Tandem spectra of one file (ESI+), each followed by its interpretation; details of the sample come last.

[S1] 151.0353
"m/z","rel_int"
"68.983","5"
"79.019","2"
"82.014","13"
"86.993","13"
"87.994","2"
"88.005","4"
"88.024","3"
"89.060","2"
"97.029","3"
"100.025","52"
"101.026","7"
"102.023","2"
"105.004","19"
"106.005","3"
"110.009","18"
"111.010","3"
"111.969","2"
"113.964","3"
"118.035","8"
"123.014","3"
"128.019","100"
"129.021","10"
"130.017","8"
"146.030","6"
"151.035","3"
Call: Reads as magnesium adduct ion (MgC5H7N2O2+). Confidence 0.79. Retention 4.6 min.

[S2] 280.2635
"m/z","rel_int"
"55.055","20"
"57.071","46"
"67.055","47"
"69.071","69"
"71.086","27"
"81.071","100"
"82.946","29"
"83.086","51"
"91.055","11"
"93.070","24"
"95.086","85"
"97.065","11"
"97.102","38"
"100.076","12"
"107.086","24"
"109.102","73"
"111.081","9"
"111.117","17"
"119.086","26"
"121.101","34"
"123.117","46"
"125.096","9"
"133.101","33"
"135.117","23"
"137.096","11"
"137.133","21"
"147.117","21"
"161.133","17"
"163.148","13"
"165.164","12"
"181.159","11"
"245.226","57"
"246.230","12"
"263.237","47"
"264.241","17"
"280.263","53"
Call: Peaks explained: 109.102 C8H13+, 95.086 C7H11+, 81.071 C6H9+, 69.071 C5H9+. Tentatively the lipid FA 18:2 amide (C18H33NO, [M+H]+). Confidence 0.65. Retention 4.6 min.

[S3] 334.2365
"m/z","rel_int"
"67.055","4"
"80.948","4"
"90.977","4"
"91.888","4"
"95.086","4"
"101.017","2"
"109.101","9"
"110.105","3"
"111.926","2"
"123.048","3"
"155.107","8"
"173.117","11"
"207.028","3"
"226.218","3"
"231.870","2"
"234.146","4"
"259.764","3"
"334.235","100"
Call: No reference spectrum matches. No formula scored well. Low-mass fragments fit 173.117 C9H17O3+, 155.107 C9H15O2+, 109.101 C8H13+. Retention 4.6 min.

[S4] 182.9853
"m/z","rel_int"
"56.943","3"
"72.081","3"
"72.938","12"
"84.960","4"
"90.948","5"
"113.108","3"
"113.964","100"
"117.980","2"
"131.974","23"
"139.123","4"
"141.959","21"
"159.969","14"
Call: Reads as inorganic or metal-containing ion. Confidence 0.80. Retention 4.6 min.

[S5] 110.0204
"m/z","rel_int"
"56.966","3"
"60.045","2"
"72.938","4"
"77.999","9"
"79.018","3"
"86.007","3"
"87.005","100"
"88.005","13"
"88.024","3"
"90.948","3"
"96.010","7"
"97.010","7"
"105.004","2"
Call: Reads as magnesium adduct ion (MgC2H4N3O+). A better scan would help confirm this. Confidence 0.89. Retention 4.6 min.

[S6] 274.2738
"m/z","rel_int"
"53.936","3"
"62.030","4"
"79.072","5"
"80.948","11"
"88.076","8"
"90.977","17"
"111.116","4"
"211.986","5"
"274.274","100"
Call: Composition C16H36NO2+; not identified further. A better scan would help confirm this. Retention 4.6 min.

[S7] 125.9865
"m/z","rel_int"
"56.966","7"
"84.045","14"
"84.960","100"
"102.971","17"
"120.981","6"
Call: Reads as calcium adduct ion (CaC3H4NO2+). Confidence 0.65. Retention 4.6 min.

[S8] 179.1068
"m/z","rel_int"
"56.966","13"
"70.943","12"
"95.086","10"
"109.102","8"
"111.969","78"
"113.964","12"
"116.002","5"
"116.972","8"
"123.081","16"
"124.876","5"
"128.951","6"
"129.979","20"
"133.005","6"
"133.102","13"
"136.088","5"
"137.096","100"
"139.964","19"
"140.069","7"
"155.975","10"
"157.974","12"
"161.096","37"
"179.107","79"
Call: Fragment formulas: 161.096 C11H13O+, 137.096 C9H13O+, 123.081 C8H11O+. Likely formula C11H14O2 ([M+H]+, ion C11H15O2+). Confidence 0.86. Retention 4.6 min.
Chance of each structure for C11H14O2 [M+H]+: CC12CCC(=O)C=C1CCCC2=O: 0.13; 1,3a-dimethyl-3,5,6,7-tetrahydroindene-2,4-dione, CC1=C2CCCC(=O)C2(C)CC1=O: 0.04; not listed: 0.83

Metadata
Species: Homo sapiens
Mass spectrometer: Q Exactive
Study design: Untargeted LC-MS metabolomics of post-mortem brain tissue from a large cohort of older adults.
Material: brain tissue
Title: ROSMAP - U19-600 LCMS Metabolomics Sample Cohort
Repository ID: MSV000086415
